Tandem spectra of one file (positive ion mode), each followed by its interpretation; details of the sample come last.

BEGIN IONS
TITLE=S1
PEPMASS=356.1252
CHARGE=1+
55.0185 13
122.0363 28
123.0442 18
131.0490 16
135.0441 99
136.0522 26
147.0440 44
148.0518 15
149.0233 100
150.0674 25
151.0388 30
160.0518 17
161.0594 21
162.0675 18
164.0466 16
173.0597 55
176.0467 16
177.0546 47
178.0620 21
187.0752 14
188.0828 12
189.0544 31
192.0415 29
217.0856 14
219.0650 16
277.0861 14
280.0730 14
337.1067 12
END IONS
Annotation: Likely calcium adduct ion: CaC14H24N2O6+. tR 4.2 min.

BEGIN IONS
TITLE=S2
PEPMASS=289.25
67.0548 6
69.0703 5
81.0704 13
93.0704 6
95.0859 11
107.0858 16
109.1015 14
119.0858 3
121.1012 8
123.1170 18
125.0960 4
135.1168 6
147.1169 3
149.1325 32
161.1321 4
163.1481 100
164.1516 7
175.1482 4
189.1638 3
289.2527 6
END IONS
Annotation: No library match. No formula scored well. Low-mass fragments fit 123.1170 C9H15+, 109.1015 C8H13+, 95.0859 C7H11+, 81.0704 C6H9+, 69.0703 C5H9+, 67.0548 C5H7+. tR 4.2 min.

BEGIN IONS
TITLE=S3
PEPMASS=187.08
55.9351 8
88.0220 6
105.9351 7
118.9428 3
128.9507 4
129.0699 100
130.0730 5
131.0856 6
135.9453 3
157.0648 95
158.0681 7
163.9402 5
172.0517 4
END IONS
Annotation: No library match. No formula scored well. tR 4.2 min.

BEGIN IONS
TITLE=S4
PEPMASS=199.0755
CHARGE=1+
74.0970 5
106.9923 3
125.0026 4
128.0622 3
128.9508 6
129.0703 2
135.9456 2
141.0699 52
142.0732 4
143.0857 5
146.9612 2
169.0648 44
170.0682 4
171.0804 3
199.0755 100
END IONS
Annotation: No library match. No formula scored well. Low-mass fragments fit 143.0857 C11H11+, 141.0699 C11H9+, 74.0970 C4H12N+. tR 4.2 min.

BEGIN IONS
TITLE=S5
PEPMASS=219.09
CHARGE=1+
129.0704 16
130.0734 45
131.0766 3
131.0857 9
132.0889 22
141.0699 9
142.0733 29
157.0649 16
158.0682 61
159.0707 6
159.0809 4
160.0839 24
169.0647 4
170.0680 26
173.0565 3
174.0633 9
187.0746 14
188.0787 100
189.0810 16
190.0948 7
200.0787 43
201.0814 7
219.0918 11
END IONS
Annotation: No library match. No formula scored well. Low-mass fragments fit 141.0699 C11H9+, 129.0704 C10H9+. tR 4.2 min.

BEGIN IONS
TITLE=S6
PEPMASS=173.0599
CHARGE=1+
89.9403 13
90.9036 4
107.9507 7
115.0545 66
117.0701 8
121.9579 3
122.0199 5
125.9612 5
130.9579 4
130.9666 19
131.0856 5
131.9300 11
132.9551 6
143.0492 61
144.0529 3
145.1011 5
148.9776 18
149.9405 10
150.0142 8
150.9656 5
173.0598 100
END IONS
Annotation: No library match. No formula scored well. Low-mass fragments fit 117.0701 C9H9+, 115.0545 C9H7+. tR 4.2 min.

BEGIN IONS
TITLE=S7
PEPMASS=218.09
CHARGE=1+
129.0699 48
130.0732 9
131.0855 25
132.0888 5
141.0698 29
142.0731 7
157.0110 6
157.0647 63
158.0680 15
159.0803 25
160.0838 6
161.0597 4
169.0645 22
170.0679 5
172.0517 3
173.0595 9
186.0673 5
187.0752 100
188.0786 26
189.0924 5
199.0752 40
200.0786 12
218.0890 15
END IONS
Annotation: Tentative composition C13H13O3+. What was isolated is the M+1 isotope of that ion. tR 4.2 min.

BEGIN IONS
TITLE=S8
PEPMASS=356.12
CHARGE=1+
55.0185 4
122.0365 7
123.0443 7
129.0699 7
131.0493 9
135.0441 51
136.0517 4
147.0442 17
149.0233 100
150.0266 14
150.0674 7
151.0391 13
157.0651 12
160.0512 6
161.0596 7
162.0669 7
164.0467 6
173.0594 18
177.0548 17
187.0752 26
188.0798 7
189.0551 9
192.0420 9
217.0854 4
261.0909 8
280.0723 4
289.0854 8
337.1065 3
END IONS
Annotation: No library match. No formula scored well. Low-mass fragments fit 129.0699 C10H9+, 123.0443 C7H7O2+. tR 4.2 min.

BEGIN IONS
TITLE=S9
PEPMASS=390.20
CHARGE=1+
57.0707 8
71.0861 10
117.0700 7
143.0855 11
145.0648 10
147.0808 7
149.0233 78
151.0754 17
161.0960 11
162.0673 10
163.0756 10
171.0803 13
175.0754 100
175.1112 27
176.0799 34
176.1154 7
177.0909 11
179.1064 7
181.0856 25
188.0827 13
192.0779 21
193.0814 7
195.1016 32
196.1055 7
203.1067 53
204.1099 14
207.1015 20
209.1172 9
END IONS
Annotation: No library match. No formula scored well. Low-mass fragments fit 143.0855 C11H11+, 117.0700 C9H9+, 71.0861 C5H11+. tR 4.2 min.

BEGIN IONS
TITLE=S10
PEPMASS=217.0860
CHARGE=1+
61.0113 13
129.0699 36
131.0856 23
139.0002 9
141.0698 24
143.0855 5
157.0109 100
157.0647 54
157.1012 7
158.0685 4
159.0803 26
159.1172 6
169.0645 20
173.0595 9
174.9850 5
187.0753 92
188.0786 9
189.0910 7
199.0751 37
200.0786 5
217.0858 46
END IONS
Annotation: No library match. No formula scored well. Low-mass fragments fit 159.0803 C11H11O+, 157.1012 C12H13+, 141.0698 C11H9+, 131.0856 C10H11+, 129.0699 C10H9+. tR 4.3 min.

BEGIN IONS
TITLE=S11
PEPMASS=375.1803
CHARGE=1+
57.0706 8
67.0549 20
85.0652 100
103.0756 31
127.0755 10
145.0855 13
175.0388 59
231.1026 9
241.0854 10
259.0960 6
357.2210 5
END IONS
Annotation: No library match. No formula scored well. Low-mass fragments fit 127.0755 C7H11O2+, 103.0756 C5H11O2+, 85.0652 C5H9O+, 67.0549 C5H7+. tR 4.5 min.

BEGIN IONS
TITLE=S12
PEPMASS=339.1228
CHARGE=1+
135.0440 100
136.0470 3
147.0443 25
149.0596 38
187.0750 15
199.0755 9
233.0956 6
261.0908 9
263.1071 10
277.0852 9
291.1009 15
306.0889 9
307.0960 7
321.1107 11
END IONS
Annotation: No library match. No formula scored well. tR 4.6 min.

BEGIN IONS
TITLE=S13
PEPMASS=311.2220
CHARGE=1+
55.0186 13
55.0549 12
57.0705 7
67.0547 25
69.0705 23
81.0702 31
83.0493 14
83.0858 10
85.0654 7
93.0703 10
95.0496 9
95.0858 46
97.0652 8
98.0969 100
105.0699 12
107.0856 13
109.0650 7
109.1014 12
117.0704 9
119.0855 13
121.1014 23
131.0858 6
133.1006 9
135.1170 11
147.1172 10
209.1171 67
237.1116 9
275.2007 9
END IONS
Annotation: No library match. No formula scored well. Low-mass fragments fit 147.1172 C11H15+, 135.1170 C10H15+, 119.0855 C9H11+, 109.1014 C8H13+, 109.0650 C7H9O+, 107.0856 C8H11+, 105.0699 C8H9+, 98.0969 C6H12N+, 97.0652 C6H9O+, 95.0858 C7H11+, 95.0496 C6H7O+, 93.0703 C7H9+, 85.0654 C5H9O+, 83.0858 C6H11+, 83.0493 C5H7O+, 81.0702 C6H9+, 69.0705 C5H9+, 67.0547 C5H7+, 57.0705 C4H9+, 55.0549 C4H7+. tR 4.7 min.

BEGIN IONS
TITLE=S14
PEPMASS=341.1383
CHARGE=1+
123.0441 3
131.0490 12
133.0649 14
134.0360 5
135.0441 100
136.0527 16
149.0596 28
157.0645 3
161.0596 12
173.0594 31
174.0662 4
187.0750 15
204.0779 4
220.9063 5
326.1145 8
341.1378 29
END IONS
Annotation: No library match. No formula scored well. tR 4.9 min.

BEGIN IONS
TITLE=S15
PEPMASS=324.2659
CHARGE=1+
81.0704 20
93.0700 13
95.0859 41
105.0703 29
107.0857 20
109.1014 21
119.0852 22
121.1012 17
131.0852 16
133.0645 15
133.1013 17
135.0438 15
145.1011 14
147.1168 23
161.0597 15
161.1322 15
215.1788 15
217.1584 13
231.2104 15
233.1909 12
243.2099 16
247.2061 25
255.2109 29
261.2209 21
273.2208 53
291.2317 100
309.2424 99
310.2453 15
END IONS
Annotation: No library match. No formula scored well. Low-mass fragments fit 161.1322 C12H17+, 147.1168 C11H15+, 145.1011 C11H13+, 133.1013 C10H13+, 131.0852 C10H11+, 119.0852 C9H11+, 109.1014 C8H13+, 107.0857 C8H11+, 105.0703 C8H9+, 95.0859 C7H11+, 93.0700 C7H9+, 81.0704 C6H9+. tR 5.1 min.

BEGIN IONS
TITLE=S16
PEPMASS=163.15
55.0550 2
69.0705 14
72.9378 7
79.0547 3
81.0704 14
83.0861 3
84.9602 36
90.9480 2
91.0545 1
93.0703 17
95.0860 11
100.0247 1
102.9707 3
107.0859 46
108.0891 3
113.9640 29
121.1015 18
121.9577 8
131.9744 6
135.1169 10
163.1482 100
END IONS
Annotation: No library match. No formula scored well. Low-mass fragments fit 135.1169 C10H15+, 107.0859 C8H11+, 95.0860 C7H11+, 93.0703 C7H9+, 83.0861 C6H11+, 81.0704 C6H9+, 79.0547 C6H7+, 69.0705 C5H9+. tR 5.1 min.

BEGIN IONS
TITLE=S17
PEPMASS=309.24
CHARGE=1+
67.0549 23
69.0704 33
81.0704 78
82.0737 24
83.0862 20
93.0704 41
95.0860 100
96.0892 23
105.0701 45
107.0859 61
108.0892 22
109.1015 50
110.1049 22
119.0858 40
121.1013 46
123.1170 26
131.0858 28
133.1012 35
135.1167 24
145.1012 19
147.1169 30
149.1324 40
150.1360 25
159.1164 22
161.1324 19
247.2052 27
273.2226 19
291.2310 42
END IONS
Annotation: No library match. No formula scored well. Low-mass fragments fit 109.1015 C8H13+, 107.0859 C8H11+, 105.0701 C8H9+, 95.0860 C7H11+, 93.0704 C7H9+, 83.0862 C6H11+, 81.0704 C6H9+, 69.0704 C5H9+, 67.0549 C5H7+. tR 5.1 min.

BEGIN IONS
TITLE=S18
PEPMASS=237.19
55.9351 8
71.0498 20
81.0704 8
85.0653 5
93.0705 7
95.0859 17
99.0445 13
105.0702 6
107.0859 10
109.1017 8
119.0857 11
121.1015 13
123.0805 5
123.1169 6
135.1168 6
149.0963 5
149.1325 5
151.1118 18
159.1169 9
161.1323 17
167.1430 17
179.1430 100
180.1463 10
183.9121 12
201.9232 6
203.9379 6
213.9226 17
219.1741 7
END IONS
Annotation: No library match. No formula scored well. tR 5.1 min.

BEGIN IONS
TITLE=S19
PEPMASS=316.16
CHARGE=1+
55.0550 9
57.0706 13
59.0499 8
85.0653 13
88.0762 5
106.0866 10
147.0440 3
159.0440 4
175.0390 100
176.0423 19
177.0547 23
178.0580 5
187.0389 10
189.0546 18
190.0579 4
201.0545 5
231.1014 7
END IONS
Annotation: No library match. No formula scored well. Low-mass fragments fit 106.0866 C4H12NO2+, 85.0653 C5H9O+. tR 5.2 min.

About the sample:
Species: Euphorbiaceae
Mass spectrometer: Q-Exactive Plus
Preparation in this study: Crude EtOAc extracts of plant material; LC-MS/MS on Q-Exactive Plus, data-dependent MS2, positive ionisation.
Setting: New Caledonia
Extract: ethyl acetate
Material: plant crude extract
Method: Q-Exactive Plus, ddMS2, positive mode
Study: New Caledonian Euphorbiaceae part2
